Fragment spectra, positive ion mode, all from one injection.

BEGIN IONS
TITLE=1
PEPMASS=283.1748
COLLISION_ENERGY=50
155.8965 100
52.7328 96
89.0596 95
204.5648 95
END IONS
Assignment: Best ion formula, uncertain: C12H27O7+. A better scan would help confirm this. Some main peaks are unassigned, so the spectrum may be mixed. Retention time: 1111 s.

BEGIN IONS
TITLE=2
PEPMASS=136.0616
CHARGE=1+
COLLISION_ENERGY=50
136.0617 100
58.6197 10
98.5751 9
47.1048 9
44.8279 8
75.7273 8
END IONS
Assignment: Ion formula C5H6N5+; adduct and structure open. A better scan would help confirm this. Retention time: 1112 s.

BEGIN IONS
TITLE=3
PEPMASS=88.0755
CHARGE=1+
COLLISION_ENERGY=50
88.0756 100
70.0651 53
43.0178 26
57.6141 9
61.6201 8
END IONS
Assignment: C4H10NO+; most likely C4H9NO as [M+H]+. No structure assigned. Confidence 0.88. Retention time: 1111 s.
Fragment ions: 43.0178 = C2H3O+ (C2H7N lost); 70.0651 = C4H8N+ (H2O lost); 88.0756 = C4H10NO+ precursor
Candidates for C4H9NO [M+H]+, with the chance of each: Dimethylacetamide, CC(=O)N(C)C (24%); 3-aminobutan-2-one, CC(=O)C(C)N (7%); pyrrolidin-3-ol, OC1CCNC1 (4%); 2-(1-Aziridinyl)ethanol, OCCN1CC1 (3%); not listed (62%)

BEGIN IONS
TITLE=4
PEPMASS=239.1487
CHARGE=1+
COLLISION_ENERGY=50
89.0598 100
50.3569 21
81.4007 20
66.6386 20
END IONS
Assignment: Ion formula C10H23O6+; adduct and structure open. A better scan would help confirm this. Confidence 0.97. Retention time: 1112 s.
Fragment ions: 89.0598 = C4H9O2+
Candidates for C10H22O6 [M+H]+, with the chance of each: pentaethylene glycol, OCCOCCOCCOCCOCCO (40%); not listed (60%)

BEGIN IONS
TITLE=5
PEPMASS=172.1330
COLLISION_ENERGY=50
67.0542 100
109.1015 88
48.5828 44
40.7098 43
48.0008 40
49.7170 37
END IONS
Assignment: Ion formula C9H18NO2+; adduct and structure open. Confidence 0.99. Retention time: 1113 s.
Fragment ions: 67.0542 = C5H7+; 109.1015 = C8H13+ (CH5NO2 lost)

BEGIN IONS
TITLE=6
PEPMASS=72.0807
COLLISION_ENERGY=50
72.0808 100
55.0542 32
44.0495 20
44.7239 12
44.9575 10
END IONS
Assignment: C4H10N+; most likely C4H9N as [M+H]+. No structure assigned. Confidence 0.85. Retention time: 1113 s.
Fragment ions: 44.0495 = C2H6N+ (C2H4 lost); 55.0542 = C4H7+ (NH3 lost); 72.0808 = C4H10N+ precursor
Candidates for C4H9N [M+H]+, with the chance of each: Pyrrolidine, C1CCNC1 (6%); butan-1-imine, CCCC=N (4%); 2,3-dimethylaziridine, CC1NC1C (4%); not listed (86%)

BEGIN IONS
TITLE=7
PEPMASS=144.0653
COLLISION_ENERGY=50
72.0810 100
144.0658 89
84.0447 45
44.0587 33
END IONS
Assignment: C6H10NO3+; most likely C6H9NO3 as [M+H]+. No structure assigned. Confidence 0.83. The spectrum may be mixed. Retention time: 1111 s.
Fragment ions: 72.0810 = C4H10N+ (C2O3 lost); 84.0447 = C4H6NO+ (C2H4O2 lost); 144.0658 = C6H10NO3+ precursor
Candidates for C6H9NO3 [M+H]+, with the chance of each: Trimethadione, CN1C(=O)OC(C)(C)C1=O (41%); 5,6-dimethylmorpholine-2,3-dione, CC1NC(=O)C(=O)OC1C (6%); 4,6-dimethylmorpholine-2,3-dione, CC1CN(C)C(=O)C(=O)O1 (4%); not listed (49%)

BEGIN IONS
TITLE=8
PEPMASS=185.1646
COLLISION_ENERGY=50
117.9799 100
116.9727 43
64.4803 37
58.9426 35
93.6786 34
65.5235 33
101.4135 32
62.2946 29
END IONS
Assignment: Likely inorganic or metal-containing ion. A better scan would help confirm this. Confidence 0.78. The spectrum may be mixed. Retention time: 1111 s.

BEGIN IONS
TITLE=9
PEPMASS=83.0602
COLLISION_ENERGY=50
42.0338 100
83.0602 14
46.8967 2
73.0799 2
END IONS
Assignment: Ion formula C4H7N2+; adduct and structure open. A better scan would help confirm this. Confidence 0.98. Retention time: 1114 s.
Fragment ions: 42.0338 = C2H4N+ (C2H3N lost); 83.0602 = C4H7N2+ precursor

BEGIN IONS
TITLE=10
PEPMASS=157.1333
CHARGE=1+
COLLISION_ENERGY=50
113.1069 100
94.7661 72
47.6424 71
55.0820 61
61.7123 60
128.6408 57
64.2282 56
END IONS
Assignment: Ion formula C8H17N2O+; adduct and structure open. A better scan would help confirm this. Some main peaks are unassigned, so the spectrum may be mixed. Retention time: 1112 s.

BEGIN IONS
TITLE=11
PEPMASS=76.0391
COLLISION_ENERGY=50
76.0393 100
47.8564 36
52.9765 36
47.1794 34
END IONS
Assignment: Best ion formula, uncertain: C2H6NO2+. A better scan would help confirm this. Retention time: 1111 s.

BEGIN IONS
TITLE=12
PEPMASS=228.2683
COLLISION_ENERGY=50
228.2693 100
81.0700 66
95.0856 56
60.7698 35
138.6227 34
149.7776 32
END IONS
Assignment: Best ion formula, uncertain: C15H34N+. The spectrum may be mixed. Retention time: 1111 s.

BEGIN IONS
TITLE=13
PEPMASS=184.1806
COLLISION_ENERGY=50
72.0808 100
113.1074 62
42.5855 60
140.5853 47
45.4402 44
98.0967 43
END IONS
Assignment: C10H22N3+; most likely C10H21N3 as [M+H]+. No structure assigned. Confidence 0.91. Retention time: 1110 s.
Fragment ions: 72.0808 = C4H10N+; 98.0967 = C6H12N+ (C4H10N2 lost); 113.1074 = C6H13N2+ (C4H9N lost)
Candidates for C10H21N3 [M+H]+, with the chance of each: N'-(3,4,5,6-tetrahydro-2H-azepin-7-yl)butane-1,4-diamine, NCCCCNC1=NCCCCC1 (10%); not listed (90%)

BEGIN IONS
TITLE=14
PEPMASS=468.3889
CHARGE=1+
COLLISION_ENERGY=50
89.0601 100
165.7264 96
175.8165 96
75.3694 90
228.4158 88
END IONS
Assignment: Best ion formula, uncertain: C24H54NO7+. A better scan would help confirm this. Some main peaks are unassigned, so the spectrum may be mixed. Retention time: 1110 s.

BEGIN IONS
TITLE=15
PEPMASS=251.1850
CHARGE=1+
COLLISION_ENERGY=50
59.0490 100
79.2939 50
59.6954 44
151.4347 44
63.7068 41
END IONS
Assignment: Ion formula C12H27O5+; adduct and structure open. A better scan would help confirm this. Some main peaks are unassigned, so the spectrum may be mixed. Retention time: 1111 s.

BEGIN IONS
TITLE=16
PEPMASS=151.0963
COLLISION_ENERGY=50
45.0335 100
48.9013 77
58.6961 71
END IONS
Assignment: Ion formula C6H15O4+; adduct and structure open. Some main peaks are unassigned, so the spectrum may be mixed. Retention time: 1111 s.

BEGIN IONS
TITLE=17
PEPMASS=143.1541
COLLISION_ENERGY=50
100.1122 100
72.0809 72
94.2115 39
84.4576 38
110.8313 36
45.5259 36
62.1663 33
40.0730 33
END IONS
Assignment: Ion formula C8H19N2+; adduct and structure open. Some main peaks are unassigned, so the spectrum may be mixed. Retention time: 1113 s.

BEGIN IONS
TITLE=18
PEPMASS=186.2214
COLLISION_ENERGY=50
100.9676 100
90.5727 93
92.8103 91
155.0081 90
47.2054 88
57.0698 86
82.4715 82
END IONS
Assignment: Best ion formula, uncertain: C12H28N+. Some main peaks are unassigned, so the spectrum may be mixed. The spectrum may be mixed. Retention time: 1111 s.

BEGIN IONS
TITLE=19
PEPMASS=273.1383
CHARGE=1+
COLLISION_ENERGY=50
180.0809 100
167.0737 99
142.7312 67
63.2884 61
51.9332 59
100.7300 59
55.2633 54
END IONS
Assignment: Ion formula C19H17N2+; adduct and structure open. A better scan would help confirm this. Some main peaks are unassigned, so the spectrum may be mixed. Retention time: 1112 s.

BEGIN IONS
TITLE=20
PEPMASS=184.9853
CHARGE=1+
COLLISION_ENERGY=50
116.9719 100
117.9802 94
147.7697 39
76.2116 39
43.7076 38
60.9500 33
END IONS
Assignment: Likely inorganic or metal-containing ion. A better scan would help confirm this. Confidence 0.78. Retention time: 1114 s.

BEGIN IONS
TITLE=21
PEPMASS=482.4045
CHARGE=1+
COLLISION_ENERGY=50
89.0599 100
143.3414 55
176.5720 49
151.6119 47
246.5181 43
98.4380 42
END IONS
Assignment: Best ion formula, uncertain: C25H56NO7+. A better scan would help confirm this. Some main peaks are unassigned, so the spectrum may be mixed. Retention time: 1113 s.

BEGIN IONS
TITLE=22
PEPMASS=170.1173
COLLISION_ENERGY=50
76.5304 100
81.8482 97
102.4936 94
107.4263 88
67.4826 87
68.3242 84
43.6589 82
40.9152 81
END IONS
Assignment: Best ion formula, uncertain: C9H16NO2+. A better scan would help confirm this. Some main peaks are unassigned, so the spectrum may be mixed. Retention time: 1111 s.

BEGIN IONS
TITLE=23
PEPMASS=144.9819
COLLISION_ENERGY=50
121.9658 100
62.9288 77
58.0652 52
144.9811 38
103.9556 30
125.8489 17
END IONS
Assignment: Likely inorganic or metal-containing ion. Confidence 0.65. Retention time: 1112 s.

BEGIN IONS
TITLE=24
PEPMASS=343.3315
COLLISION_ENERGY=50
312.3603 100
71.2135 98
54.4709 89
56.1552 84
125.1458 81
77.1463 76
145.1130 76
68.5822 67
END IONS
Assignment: Best ion formula, uncertain: C20H43N2O2+. Some main peaks are unassigned, so the spectrum may be mixed. Retention time: 1113 s.

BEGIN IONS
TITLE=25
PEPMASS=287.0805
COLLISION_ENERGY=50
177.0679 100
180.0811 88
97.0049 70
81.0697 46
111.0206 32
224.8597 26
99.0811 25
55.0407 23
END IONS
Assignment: Best ion formula, uncertain: C9H21O6P2+. Confidence 0.70. Retention time: 1112 s.
Fragment ions: 81.0697 = C6H9+; 97.0049 = CH6O3P+; 99.0811 = C6H11O+; 111.0206 = C2H8O3P+; 177.0679 = C7H14O3P+
Candidates for C9H20O6P2 [M+H]+, with the chance of each: CCC1(COP(C)(=O)OC)COP(C)(=O)OC1 (27%); not listed (73%)

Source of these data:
Species: Homo sapiens (uninfected)
Mass spectrometer: Thermo Orbitrap Exploris 240
Time: 8 h
Material: red blood cells
Health: uninfected
Dose: 41 µM
Run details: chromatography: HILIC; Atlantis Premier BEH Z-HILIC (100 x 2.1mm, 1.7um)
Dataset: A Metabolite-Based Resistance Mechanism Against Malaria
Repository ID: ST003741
